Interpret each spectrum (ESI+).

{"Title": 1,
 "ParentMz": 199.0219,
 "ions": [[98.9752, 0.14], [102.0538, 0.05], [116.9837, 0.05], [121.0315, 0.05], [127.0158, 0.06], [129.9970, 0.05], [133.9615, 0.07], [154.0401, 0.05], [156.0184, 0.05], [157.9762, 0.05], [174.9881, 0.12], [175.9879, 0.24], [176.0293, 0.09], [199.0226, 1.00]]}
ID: Ion formula C6H8NaO6+; adduct and structure open. Another ion of the same compound would help confirm this. Retention 0.4 min.

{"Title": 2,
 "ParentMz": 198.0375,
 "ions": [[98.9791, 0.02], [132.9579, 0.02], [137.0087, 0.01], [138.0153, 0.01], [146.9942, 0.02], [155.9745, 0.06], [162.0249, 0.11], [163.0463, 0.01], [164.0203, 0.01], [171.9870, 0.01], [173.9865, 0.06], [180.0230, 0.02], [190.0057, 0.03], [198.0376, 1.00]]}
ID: Likely inorganic or metal-containing ion. A better scan would help confirm this. Retention 0.4 min.

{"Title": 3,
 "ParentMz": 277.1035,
 "ions": [[84.0458, 0.20, "C4H6NO+ (loss of C6H11NO6)"], [116.9652, 0.09], [130.0490, 0.28, "C5H8NO3+ (loss of C5H9NO4)"], [134.9737, 0.12], [139.1140, 0.06], [148.0607, 0.78, "C5H10NO4+ (loss of C5H7NO3)"], [177.0357, 0.07], [178.0444, 0.08], [192.9635, 0.06], [207.0110, 0.06], [214.0719, 0.07, "C9H12NO5+ (loss of CH5NO2)"], [216.9862, 0.06], [260.0780, 0.17, "C10H14NO7+ (loss of NH3)"], [277.1053, 1.00, "C10H17N2O7+ (precursor)"]]}
ID: [M+H]+ of C10H16N2O7; best candidate, uncertain: .gamma.-Glutamyl-L-glutamic Acid, NC(CCC(=O)NC(CCC(=O)O)C(=O)O)C(=O)O. Class: Carboxylic acids and derivatives. Retention 0.4 min.
Structure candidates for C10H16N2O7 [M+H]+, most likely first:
.gamma.-Glutamyl-L-glutamic Acid, NC(CCC(=O)NC(CCC(=O)O)C(=O)O)C(=O)O (0.61)
none of these (0.39)

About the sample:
Source: Mus musculus
MS platform: Bruker impact HD (Q-TOF)
Study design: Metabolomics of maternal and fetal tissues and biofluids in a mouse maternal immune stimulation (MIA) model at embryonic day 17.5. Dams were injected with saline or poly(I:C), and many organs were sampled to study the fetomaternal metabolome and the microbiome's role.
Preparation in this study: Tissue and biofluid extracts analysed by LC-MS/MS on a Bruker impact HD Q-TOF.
Time: embryonic day 17.5
Study: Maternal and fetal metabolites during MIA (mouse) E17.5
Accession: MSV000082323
